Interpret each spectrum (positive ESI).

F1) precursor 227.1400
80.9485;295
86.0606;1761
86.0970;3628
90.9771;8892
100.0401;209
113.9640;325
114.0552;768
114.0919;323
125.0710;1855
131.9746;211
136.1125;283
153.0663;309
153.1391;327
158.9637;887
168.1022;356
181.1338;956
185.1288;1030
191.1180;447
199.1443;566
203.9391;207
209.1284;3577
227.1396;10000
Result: Ion C11H19N2O3+, likely [M+H]+ of C11H18N2O3; structure open. RT 2.4 min.
Peak assignments: 86.0606 = C4H8NO+; 86.0970 = C5H12N+; 114.0552 = C5H8NO2+; 125.0710 = C6H9N2O+; 168.1022 = C9H14NO2+ (C2H5NO lost); 181.1338 = C10H17N2O+ (CH2O2 lost); 185.1288 = C9H17N2O2+ (C2H2O lost); 191.1180 = C11H15N2O+ (2 H2O lost); 199.1443 = C10H19N2O2+ (CO lost); 209.1284 = C11H17N2O2+ (H2O lost); 227.1396 = C11H19N2O3+ precursor
Structure candidates for C11H18N2O3 [M+H]+, most likely first: 9% cyclo(L-Leu-L-4-Hyp), CC(C)CC1NC(=O)C2CC(O)CN2C1=O; 8% CCC(C)C1NC(=O)C2CC(O)CN2C1=O; 7% CC(C)CC1NC(=O)C2C(O)CCN2C1=O; 3% CC(C)CC1N=C(O)C2CCC(O)N2C1=O; 73% other

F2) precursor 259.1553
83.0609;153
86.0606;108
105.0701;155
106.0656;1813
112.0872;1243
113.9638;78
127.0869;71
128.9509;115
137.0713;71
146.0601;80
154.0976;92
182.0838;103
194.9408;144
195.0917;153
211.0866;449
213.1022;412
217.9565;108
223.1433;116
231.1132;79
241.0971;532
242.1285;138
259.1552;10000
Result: Ion C14H19N4O+, likely [M+H]+ of C14H18N4O; structure open. RT 2.4 min.
Peak assignments: 83.0609 = C4H7N2+; 86.0606 = C4H8NO+; 105.0701 = C8H9+; 106.0656 = C7H8N+; 112.0872 = C5H10N3+; 146.0601 = C9H8NO+; 154.0976 = C7H12N3O+; 195.0917 = C13H11N2+ (CH8N2O lost); 213.1022 = C13H13N2O+ (CH6N2 lost); 242.1285 = C14H16N3O+ (NH3 lost); 259.1552 = C14H19N4O+ precursor

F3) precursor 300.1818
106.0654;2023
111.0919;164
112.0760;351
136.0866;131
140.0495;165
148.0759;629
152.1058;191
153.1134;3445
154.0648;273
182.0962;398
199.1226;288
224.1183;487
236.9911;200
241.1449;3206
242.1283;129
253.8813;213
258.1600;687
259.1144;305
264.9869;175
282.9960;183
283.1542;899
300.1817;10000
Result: Best ion formula, uncertain: C16H22N5O+. This ion alone may not settle the call. RT 2.4 min.
Peak assignments: 106.0654 = C7H8N+; 111.0919 = C6H11N2+; 112.0760 = C6H10NO+; 140.0495 = C10H6N+; 148.0759 = C9H10NO+; 153.1134 = C7H13N4+; 154.0648 = C11H8N+; 182.0962 = C13H12N+; 199.1226 = C13H15N2+; 224.1183 = C14H14N3+ (C2H8N2O lost); 241.1449 = C14H17N4+ (C2H5NO lost); 258.1600 = C15H20N3O+ (CH2N2 lost); 283.1542 = C16H19N4O+ (NH3 lost); 300.1817 = C16H22N5O+ precursor

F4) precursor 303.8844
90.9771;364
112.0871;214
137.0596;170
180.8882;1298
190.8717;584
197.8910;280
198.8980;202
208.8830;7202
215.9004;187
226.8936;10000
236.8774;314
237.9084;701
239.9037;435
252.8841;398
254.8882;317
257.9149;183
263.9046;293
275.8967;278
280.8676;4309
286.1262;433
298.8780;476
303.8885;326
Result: Likely inorganic or metal-containing ion. RT 2.4 min.

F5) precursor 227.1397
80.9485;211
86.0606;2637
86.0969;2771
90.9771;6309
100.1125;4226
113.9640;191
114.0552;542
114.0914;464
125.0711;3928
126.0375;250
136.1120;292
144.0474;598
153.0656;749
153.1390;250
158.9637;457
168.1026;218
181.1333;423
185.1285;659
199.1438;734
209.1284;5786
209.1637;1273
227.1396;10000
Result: Ion C11H19N2O3+, likely [M+H]+ of C11H18N2O3; structure open. RT 2.4 min.
Peak assignments: 86.0606 = C4H8NO+; 86.0969 = C5H12N+; 100.1125 = C6H14N+; 114.0552 = C5H8NO2+; 114.0914 = C6H12NO+; 125.0711 = C6H9N2O+; 136.1120 = C9H14N+ (C2H5NO3 lost); 153.0656 = C7H9N2O2+ (C4H10O lost); 181.1333 = C10H17N2O+ (CH2O2 lost); 185.1285 = C9H17N2O2+ (C2H2O lost); 199.1438 = C10H19N2O2+ (CO lost); 209.1284 = C11H17N2O2+ (H2O lost); 227.1396 = C11H19N2O3+ precursor

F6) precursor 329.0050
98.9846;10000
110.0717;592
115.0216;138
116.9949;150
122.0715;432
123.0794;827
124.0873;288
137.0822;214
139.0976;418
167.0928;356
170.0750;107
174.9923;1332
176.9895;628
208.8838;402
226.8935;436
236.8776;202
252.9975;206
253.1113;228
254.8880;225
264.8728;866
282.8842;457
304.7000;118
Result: Ion C10H14KN2O4S2+, likely [M+K]+ of C10H14N2O4S2; structure open. A better scan would help confirm this. RT 2.5 min.
Peak assignments: 98.9846 = C2H4KO2+; 176.9895 = C6H6KN2S+

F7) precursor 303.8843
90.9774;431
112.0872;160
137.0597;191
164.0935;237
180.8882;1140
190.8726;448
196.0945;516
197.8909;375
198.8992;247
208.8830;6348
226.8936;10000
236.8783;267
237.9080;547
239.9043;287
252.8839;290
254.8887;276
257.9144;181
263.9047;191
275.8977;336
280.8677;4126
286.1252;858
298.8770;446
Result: Likely inorganic or metal-containing ion. RT 2.5 min.

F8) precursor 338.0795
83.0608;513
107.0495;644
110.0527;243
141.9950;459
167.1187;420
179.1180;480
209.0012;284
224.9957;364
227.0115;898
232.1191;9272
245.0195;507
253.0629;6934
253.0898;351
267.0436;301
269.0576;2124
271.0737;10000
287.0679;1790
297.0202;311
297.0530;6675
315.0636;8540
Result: Likely iron adduct ion: FeC13H20N3O4+. A better scan would help confirm this. RT 2.6 min.

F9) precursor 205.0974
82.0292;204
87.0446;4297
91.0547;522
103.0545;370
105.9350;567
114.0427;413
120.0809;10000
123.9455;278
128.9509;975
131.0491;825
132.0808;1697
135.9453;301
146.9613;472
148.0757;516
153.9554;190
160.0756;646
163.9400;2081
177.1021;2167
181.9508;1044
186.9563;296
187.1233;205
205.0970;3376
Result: Tentatively O=C1CNC(=O)C(Cc2ccccc2)N1 or a related isomer (C11H12N2O2, [M+H]+). RT 2.6 min.
Peak assignments: 87.0446 = C4H7O2+; 91.0547 = C7H7+; 120.0809 = C8H10N+ (C3H3NO2 lost); 131.0491 = C9H7O+ (C2H6N2O lost); 132.0808 = C9H10N+ (C2H3NO2 lost); 148.0757 = C9H10NO+ (C2H3NO lost); 160.0756 = C10H10NO+ (CH3NO lost); 177.1021 = C10H13N2O+ (CO lost); 205.0970 = C11H13N2O2+ precursor
Structure candidates for C11H12N2O2 [M+H]+, most likely first: 55% O=C1CNC(=O)C(Cc2ccccc2)N1; 3% 5-benzyl-1,3-diazinane-4,6-dione, O=C1NCNC(=O)C1Cc1ccccc1; 42% other

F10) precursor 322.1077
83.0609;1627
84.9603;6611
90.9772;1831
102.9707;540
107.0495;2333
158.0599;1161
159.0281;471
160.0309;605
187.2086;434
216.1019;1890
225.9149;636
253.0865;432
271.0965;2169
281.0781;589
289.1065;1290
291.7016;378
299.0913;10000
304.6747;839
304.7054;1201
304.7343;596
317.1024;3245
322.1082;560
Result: Likely calcium adduct ion: CaC13H20N3O4+. RT 2.6 min.

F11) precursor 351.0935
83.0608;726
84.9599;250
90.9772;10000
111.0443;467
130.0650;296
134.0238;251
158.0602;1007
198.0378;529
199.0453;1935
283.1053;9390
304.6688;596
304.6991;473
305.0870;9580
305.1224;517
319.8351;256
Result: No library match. No confident formula. Losses from the precursor: CH2O2 to 305.0870. Low-mass fragments fit 83.0608 C4H7N2+. RT 2.7 min.

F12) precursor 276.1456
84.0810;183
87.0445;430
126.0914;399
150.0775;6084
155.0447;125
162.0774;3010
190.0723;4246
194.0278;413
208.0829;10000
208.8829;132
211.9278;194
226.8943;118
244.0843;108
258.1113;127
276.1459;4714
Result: Best ion formula, uncertain: C13H18N5O2+. RT 2.7 min.
Peak assignments: 87.0445 = C4H7O2+; 150.0775 = C6H8N5+; 162.0774 = C7H8N5+; 190.0723 = C8H8N5O+ (C5H10O lost); 208.0829 = C8H10N5O2+ (C5H8 lost); 276.1459 = C13H18N5O2+ precursor

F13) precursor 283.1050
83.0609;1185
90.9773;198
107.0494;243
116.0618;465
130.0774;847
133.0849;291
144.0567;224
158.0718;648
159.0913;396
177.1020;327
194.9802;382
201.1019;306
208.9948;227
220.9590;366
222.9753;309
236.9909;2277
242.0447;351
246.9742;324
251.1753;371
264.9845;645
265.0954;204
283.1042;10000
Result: Best ion formula, uncertain: C14H16N2NaO3+. A better scan would help confirm this. RT 2.7 min.

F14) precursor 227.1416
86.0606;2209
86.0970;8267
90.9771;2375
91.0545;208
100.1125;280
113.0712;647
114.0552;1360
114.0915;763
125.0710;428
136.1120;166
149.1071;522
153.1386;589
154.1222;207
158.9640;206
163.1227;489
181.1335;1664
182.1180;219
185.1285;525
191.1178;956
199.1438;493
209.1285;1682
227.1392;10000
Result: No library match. No confident formula. RT 2.7 min.

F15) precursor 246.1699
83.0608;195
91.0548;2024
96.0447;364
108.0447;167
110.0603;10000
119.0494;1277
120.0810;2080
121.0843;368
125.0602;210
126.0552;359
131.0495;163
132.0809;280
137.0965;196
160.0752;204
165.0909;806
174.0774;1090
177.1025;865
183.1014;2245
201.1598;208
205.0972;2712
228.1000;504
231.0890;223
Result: Composition C12H24NO4+; not identified further. A better scan would help confirm this. RT 2.7 min.
Peak assignments: 91.0548 = C7H7+; 119.0494 = C8H7O+; 165.0909 = C10H13O2+ (C2H11NO2 lost); 183.1014 = C10H15O3+ (C2H9NO lost)

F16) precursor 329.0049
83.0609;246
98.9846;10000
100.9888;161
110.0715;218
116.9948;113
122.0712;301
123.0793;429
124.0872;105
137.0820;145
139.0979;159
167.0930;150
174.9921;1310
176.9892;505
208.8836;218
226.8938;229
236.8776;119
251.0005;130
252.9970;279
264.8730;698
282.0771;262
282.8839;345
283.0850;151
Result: Likely inorganic or metal-containing ion. RT 2.8 min.

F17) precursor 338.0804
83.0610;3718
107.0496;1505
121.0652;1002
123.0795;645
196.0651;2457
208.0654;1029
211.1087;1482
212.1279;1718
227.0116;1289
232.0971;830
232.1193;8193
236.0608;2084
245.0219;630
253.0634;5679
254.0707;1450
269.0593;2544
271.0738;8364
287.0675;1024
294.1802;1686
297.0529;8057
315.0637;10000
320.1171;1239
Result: Likely iron adduct ion: FeC13H20N3O4+. A better scan would help confirm this. RT 2.8 min.

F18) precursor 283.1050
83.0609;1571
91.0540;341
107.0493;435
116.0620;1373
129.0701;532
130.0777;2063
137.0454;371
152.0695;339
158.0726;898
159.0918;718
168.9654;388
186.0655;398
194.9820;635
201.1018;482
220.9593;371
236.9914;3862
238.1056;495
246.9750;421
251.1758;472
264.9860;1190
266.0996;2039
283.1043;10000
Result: Best ion formula, uncertain: C14H16N2NaO3+. A better scan would help confirm this. RT 2.8 min.

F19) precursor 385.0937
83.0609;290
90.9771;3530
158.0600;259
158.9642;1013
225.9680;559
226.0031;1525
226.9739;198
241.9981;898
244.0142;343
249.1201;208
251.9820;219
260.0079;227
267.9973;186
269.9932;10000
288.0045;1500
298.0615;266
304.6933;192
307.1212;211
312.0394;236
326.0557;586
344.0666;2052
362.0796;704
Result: Likely iron adduct ion: FeC16H25O7+. RT 2.8 min.

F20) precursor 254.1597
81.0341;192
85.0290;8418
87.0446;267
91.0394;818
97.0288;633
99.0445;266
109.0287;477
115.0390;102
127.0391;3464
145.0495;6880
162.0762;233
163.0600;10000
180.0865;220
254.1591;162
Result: Ion C10H24NO6+, likely [M+NH4]+ of C10H20O6; structure open. Much of the strong signal is not assigned to this ion. RT 2.8 min.

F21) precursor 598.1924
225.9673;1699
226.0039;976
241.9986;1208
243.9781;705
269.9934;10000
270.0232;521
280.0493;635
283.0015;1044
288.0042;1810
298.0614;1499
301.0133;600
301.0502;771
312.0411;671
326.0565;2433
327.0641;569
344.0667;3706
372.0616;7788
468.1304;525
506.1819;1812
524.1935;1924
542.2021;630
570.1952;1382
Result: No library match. No confident formula. Losses from the precursor: CO to 570.1952, C2H2O3 to 524.1935. RT 2.9 min.

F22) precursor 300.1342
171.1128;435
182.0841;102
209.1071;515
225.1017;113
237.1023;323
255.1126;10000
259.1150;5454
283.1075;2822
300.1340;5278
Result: Ion C16H18N3O3+, likely [M+H]+ of C16H17N3O3; structure open. RT 2.9 min.
Peak assignments: 209.1071 = C14H13N2+ (C2H5NO3 lost); 255.1126 = C15H15N2O2+ (CH3NO lost); 283.1075 = C16H15N2O3+ (NH3 lost); 300.1340 = C16H18N3O3+ precursor

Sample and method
The study covers: Streptomyces, Micromonospora, Actinomadura, Verrucosispora
Acquired on: Q Exactive
Preparation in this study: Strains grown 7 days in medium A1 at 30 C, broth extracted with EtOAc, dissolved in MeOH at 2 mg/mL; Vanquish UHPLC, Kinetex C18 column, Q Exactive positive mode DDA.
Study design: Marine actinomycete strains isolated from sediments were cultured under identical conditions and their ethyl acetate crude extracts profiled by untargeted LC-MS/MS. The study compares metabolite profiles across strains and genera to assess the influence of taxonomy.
Run details: material: bacterial culture crude extract; time: 7 days; method: Q Exactive, C18, positive mode; medium: medium A1; strain: PTE-031; extract: ethyl acetate
Project: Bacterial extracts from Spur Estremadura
